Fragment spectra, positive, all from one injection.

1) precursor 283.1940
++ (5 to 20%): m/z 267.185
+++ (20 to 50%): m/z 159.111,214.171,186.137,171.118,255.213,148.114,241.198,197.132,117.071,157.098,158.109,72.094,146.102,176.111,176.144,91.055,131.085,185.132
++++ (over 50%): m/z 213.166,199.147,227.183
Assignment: Formula: undetermined. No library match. Observed at 402 s.

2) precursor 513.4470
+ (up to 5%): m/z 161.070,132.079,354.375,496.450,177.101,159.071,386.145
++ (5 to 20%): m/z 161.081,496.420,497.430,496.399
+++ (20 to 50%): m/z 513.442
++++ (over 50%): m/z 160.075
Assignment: Ranked ion formulas (unconfirmed): C30H61N2O2S+ (score 0.11, explains 38%). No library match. Observed at 442 s.

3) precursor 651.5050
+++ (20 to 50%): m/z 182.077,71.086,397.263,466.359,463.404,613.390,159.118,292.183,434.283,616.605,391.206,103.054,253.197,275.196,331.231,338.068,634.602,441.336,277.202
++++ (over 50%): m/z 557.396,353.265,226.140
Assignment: Low-mass fragments fit 159.118 C12H15+, 103.054 C8H7+, 71.086 C5H11+. Formula: undetermined. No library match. Observed at 418 s.

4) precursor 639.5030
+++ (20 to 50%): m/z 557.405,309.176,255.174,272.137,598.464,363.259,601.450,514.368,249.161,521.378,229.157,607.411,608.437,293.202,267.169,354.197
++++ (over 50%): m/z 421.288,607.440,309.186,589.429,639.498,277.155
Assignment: Formula: undetermined. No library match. Observed at 424 s.

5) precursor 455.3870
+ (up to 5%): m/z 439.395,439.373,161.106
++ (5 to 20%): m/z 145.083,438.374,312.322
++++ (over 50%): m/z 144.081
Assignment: Low-mass fragments fit 144.081 C10H10N+. Ranked ion formulas (unconfirmed): C26H51N2O4+ (score 0.16, explains 39%). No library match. Observed at 418 s.

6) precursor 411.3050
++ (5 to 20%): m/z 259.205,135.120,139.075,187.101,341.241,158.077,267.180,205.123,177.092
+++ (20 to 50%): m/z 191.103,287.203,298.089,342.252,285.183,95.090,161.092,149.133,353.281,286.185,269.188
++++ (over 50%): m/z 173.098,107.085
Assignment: Low-mass fragments fit 161.092 C6H13N2O3+, 149.133 C11H17+. Formula: undetermined. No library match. Observed at 409 s.

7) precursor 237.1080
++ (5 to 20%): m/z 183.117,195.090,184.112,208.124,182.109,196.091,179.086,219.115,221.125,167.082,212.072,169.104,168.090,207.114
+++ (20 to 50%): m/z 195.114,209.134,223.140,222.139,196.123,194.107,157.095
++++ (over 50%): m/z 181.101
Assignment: Formula: undetermined. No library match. Observed at 399 s.

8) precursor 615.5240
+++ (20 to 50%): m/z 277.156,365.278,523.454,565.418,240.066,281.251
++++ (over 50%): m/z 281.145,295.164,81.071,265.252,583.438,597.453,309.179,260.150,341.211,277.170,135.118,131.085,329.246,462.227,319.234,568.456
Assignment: Low-mass fragments fit 131.085 C10H11+, 81.071 C6H9+. Formula: undetermined. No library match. Observed at 421 s.

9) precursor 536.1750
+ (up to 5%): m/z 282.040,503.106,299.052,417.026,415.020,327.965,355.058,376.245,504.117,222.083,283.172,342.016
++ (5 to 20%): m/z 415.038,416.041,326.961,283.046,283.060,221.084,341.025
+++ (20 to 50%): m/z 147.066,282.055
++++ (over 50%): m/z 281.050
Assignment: Likely siloxane background ion. Confidence 0.95. Observed at 442 s.

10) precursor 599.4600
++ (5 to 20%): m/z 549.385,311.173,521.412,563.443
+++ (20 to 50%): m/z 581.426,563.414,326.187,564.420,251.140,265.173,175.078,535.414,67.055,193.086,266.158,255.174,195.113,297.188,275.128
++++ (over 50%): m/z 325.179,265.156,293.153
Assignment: Neutral losses: C6H6 to 521.412. Formula: undetermined. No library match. Observed at 407 s.

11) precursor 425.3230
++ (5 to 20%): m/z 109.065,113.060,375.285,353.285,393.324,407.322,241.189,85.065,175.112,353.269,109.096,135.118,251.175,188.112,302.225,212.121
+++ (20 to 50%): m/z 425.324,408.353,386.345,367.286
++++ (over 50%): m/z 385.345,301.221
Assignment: Low-mass fragments fit 135.118 C10H15+. Formula: undetermined. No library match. Observed at 405 s.

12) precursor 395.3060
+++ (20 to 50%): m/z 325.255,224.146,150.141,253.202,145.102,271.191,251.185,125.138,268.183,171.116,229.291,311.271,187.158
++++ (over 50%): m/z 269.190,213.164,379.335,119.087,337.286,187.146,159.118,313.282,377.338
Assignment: Ion formula probably C26H39N2O+. Observed at 433 s.

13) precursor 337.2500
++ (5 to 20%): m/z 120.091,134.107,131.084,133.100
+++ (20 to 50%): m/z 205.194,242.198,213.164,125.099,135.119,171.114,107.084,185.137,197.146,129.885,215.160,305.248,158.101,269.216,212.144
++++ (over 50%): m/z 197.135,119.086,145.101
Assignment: Low-mass fragments fit 145.101 C11H13+, 119.086 C9H11+. Formula: undetermined. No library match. Observed at 436 s.

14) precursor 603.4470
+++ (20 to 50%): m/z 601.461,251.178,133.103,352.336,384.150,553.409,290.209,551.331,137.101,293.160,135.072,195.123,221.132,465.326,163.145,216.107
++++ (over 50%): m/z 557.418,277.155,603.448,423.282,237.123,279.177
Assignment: Low-mass fragments fit 163.145 C7H19N2O2+. Formula: undetermined. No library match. Observed at 422 s.

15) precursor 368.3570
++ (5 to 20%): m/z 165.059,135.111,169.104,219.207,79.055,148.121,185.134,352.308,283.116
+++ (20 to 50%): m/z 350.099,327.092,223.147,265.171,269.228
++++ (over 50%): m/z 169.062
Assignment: Likely siloxane background ion. This scan alone may not settle the call. Confidence 0.88. Observed at 428 s.

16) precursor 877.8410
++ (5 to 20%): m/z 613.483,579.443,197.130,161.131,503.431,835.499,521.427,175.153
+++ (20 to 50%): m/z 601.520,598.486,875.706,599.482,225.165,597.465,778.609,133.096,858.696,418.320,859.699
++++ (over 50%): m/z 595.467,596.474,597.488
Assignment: Formula: undetermined. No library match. Observed at 435 s.

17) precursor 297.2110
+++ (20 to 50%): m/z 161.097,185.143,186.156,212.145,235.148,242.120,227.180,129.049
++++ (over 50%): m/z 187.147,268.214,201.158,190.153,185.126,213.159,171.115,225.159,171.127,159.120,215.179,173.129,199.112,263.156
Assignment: Formula: undetermined. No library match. Observed at 404 s.

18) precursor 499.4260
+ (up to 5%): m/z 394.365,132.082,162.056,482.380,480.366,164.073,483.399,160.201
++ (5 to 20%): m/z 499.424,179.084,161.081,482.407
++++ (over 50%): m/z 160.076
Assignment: Ranked ion formulas (unconfirmed): C32H55N2O2+ (score 0.16, explains 27%). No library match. Observed at 404 s.

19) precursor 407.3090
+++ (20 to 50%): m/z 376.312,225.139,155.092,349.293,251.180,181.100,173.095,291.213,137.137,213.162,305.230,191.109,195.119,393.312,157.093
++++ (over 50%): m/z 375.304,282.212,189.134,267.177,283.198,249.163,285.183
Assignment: Formula: undetermined. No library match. Observed at 414 s.

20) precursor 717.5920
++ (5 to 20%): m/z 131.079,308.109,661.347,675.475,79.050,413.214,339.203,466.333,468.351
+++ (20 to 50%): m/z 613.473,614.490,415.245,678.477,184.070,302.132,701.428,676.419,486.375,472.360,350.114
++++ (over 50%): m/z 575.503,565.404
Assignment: Ion formula probably C40H82N2O6P+. Observed at 435 s.

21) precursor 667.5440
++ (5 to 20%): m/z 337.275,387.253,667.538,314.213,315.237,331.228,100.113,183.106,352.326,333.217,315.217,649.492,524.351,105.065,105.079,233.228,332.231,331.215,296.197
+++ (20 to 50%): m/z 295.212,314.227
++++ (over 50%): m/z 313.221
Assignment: Low-mass fragments fit 105.065 C3H9N2O2+, 100.113 C6H14N+. Formula: undetermined. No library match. Observed at 424 s.

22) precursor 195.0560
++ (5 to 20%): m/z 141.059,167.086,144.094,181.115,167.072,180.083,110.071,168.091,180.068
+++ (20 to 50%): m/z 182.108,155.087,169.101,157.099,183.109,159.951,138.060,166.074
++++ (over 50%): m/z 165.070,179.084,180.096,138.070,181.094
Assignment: Formula: undetermined. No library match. Observed at 404 s.

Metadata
Instrument: Xevo TQ MS
Run type: blank
Study: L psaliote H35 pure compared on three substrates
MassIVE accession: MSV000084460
